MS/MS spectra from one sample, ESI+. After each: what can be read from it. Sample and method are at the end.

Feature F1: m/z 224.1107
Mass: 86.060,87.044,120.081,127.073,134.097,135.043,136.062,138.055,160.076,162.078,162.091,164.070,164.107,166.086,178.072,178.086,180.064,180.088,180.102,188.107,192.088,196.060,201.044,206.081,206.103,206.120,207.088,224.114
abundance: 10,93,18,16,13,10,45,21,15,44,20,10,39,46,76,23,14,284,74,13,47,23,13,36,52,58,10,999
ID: By mass alone: 164.107 C10H14NO+, 120.081 C8H10N+. Elutes at 0.4 min.

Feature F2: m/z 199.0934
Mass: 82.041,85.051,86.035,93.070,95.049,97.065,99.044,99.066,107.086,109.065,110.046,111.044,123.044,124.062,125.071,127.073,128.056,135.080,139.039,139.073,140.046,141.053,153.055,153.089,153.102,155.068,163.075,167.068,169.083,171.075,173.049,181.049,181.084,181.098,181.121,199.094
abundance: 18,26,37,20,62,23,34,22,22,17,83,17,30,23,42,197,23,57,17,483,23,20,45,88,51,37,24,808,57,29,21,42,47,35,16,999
ann: -,-,-,-,-,-,-,-,-,-,-,-,-,-,-,-,-,-,-,-,-,-,-,-,-,-,-,-,-,-,-,-,C6H9N6O+,-,-,C6H11N6O2+ precursor
ID: Likely formula C6H10N6O2 ([M+H]+, ion C6H11N6O2+). Confidence 0.80. Elutes at 0.5 min.
Chance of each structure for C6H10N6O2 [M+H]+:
- 16% COCC(=O)Nc1nc(N)nc(N)n1 (in silico)
- 84% other

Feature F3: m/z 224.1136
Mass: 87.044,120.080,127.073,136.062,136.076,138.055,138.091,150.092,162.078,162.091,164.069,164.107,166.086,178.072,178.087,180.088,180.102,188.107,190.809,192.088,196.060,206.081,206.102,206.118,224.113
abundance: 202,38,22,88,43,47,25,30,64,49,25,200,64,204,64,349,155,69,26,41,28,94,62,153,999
ann: C4H7O2+,-,-,C5H6N5+,-,C7H8NO2+,-,-,C7H8N5+,C8H10N4+•,-,-,-,C7H8N5O+,-,C7H10N5O+,-,-,-,C8H10N5O+,-,-,-,-,C9H14N5O2+ precursor
ID: Best ion formula, uncertain: C9H14N5O2+. This scan alone may not settle the call. Confidence 0.70. Elutes at 0.5 min.

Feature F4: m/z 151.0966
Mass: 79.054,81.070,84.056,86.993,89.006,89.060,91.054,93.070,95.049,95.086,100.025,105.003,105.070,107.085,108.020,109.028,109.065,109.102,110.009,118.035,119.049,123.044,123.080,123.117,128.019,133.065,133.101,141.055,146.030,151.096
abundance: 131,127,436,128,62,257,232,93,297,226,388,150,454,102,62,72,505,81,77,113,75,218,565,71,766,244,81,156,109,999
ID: Best ion formula, uncertain: C6H15O4+. Elutes at 0.5 min.

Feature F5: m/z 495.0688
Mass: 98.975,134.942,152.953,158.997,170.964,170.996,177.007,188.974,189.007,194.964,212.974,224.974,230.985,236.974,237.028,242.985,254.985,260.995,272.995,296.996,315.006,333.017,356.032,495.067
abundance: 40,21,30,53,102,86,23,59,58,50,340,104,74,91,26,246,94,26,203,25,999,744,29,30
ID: Neutral losses: C6H10O5 to 333.017, C6H12O6 to 315.006, C12H20O10 to 170.964. Elutes at 0.4 min.

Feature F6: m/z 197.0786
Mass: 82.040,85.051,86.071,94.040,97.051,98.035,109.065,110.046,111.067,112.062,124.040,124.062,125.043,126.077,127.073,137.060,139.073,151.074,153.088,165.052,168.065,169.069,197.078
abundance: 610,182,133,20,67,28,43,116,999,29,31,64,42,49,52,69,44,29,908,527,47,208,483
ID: Composition C8H14NaO4+; not identified further. Another ion of the same compound would help confirm this. Elutes at 0.5 min.

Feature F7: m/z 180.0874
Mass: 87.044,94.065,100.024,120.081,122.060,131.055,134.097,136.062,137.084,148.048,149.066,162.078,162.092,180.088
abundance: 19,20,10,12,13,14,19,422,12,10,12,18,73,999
ann: -,-,-,-,-,-,-,C5H6N5+,-,-,-,C7H8N5+,-,C7H10N5O+ precursor
ID: Best ion formula, uncertain: C7H10N5O+. Confidence 0.61. Elutes at 0.4 min.
Chance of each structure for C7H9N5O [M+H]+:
- 29% 2-(6-aminopurin-9-yl)ethanol, Nc1ncnc2c1ncn2CCO
- 11% 2-(6-imino-7H-purin-1-yl)ethanol, N=c1c2[nH]cnc2ncn1CCO
- 60% other

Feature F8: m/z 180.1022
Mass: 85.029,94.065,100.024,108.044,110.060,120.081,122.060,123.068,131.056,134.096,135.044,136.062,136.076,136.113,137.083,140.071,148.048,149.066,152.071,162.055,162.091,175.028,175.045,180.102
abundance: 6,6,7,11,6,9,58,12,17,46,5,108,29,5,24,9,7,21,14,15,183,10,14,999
ann: -,-,-,C6H6NO+,-,C8H10N+,C7H8NO+,-,-,C9H12N+,-,-,C8H10NO+,-,C8H11NO+•,C7H10NO2+,-,-,C8H10NO2+,-,C10H12NO+,-,-,C10H14NO2+ precursor
ID: Likely formula C10H13NO2 ([M+H]+, ion C10H14NO2+). Confidence 0.76. Elutes at 0.5 min.
Chance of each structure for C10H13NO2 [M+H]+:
- 6% Maltoxazine, O=C1CCC2=C1N1CCCC1OC2
- 4% CC(O)=C1CC(=O)C2=C1CCCN2
- 90% other

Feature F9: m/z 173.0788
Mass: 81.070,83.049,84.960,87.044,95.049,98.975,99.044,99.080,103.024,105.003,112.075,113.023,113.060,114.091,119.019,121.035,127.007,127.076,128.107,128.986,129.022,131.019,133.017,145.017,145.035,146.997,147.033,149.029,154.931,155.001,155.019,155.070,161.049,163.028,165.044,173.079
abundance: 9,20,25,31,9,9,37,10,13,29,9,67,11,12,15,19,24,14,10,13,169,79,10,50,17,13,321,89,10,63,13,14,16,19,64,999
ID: Best ion formula, uncertain: C6H14NaO4+. Another ion of the same compound would help confirm this. Elutes at 0.4 min.

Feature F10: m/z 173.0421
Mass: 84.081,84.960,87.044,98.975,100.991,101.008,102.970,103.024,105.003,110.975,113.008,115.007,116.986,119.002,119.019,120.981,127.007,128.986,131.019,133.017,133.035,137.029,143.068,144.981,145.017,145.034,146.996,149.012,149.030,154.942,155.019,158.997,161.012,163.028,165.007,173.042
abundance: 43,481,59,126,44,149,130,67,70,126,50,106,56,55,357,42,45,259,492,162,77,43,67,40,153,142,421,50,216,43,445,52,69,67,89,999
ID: By mass alone: 87.044 C4H7O2+. Elutes at 0.3 min.

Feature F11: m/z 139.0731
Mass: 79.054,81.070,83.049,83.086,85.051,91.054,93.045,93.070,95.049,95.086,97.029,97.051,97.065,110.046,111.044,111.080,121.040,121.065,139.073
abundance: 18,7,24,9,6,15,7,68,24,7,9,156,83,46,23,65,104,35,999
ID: Best ion formula, uncertain: C4H7N6+. May be an in-source fragment. Elutes at 0.5 min.

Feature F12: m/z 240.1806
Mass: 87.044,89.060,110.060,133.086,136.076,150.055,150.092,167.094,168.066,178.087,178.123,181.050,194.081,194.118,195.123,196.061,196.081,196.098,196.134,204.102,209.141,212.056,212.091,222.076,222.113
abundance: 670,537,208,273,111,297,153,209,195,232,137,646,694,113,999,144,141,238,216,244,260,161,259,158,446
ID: Composition C10H26NO5+; not identified further. This scan alone may not settle the call. Elutes at 0.5 min.

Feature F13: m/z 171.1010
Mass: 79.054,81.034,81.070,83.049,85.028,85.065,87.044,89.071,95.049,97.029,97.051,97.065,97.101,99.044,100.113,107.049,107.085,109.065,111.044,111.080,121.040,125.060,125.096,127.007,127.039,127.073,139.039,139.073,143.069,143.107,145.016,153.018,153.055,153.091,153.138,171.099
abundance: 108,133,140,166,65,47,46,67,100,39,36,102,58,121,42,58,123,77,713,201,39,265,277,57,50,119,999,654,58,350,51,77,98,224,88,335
ann: C6H7+,C5H5O+,C6H9+,C5H7O+,C4H5O2+,C5H9O+,C4H7O2+,-,C6H7O+,-,-,C6H9O+,C7H13+,C5H7O2+,-,C7H7O+,C8H11+,C7H9O+,C6H7O2+,C7H11O+,-,C7H9O2+,C8H13O+,-,C6H7O3+,-,-,-,-,C8H15O2+,-,-,-,C9H13O2+,-,-
ID: Likely formula C9H14O3 ([M+H]+, ion C9H15O3+). Confidence 0.85. Elutes at 0.5 min.

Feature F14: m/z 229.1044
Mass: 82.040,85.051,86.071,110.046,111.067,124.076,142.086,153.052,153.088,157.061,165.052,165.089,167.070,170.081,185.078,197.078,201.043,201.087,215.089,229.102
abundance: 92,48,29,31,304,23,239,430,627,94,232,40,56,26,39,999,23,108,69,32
ann: -,-,-,-,-,-,-,C6H10NaO3+,C7H14NaO2+,-,-,C8H14NaO2+,-,-,-,C8H14NaO4+,-,-,C8H16NaO5+,-
ID: Best ion formula, uncertain: C9H18NaO5+. Another ion of the same compound would help confirm this. Confidence 0.59. Elutes at 0.5 min.

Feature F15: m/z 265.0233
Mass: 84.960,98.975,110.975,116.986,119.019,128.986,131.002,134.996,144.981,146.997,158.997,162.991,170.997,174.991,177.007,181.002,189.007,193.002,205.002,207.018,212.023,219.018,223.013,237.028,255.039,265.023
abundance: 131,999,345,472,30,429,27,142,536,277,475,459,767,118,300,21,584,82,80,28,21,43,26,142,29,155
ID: Probably not a sample metabolite as such: calcium adduct ion, CaC7H13O8+. Confidence 0.97. Elutes at 0.3 min.

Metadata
Study organism: Homo sapiens
MS platform: Q Exactive
Material: surface swab
Setting: house
Extract: ethanol
Project: Homechem LCMS data
MassIVE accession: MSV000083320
